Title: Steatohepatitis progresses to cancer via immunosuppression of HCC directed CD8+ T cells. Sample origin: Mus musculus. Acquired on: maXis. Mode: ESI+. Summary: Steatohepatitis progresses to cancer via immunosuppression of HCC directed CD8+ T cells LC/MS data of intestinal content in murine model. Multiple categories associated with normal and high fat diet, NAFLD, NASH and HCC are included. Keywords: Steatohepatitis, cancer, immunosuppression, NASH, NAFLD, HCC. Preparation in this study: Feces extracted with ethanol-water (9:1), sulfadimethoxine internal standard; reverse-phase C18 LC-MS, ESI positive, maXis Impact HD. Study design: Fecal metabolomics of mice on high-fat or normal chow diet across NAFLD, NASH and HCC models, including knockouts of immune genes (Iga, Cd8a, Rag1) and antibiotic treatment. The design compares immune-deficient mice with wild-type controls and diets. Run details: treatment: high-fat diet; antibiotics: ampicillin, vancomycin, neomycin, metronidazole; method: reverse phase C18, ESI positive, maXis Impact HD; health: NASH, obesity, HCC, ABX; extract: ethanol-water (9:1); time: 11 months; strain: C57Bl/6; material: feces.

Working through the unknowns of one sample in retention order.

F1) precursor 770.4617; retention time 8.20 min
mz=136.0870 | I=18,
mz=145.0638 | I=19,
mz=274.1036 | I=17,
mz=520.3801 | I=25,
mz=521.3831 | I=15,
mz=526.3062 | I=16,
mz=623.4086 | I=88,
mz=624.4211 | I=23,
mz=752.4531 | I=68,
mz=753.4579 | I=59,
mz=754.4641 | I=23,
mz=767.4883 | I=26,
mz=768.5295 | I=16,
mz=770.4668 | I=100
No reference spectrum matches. Formula: undetermined. Precursor loses H2O to 752.4531. Low-mass fragments fit 136.0870 C7H10N3+.

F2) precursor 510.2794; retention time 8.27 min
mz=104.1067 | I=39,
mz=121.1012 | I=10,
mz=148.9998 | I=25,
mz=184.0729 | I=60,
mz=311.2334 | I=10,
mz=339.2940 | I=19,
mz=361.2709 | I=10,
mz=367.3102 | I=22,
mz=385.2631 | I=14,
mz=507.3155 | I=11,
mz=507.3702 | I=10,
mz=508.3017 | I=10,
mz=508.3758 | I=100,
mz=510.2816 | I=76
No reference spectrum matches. Formula: undetermined. Low-mass fragments fit 121.1012 C9H13+, 104.1067 C5H14NO+. Often a marker: 104.1067 (choline); isomers are possible.

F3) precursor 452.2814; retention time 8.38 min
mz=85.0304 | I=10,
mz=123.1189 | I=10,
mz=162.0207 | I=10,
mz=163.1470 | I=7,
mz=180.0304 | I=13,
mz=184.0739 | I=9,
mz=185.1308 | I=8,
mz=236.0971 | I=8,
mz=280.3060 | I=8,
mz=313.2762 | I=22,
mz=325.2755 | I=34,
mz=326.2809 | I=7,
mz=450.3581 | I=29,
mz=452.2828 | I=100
Tentative composition C25H42NO4S+. This scan alone may not settle the call.
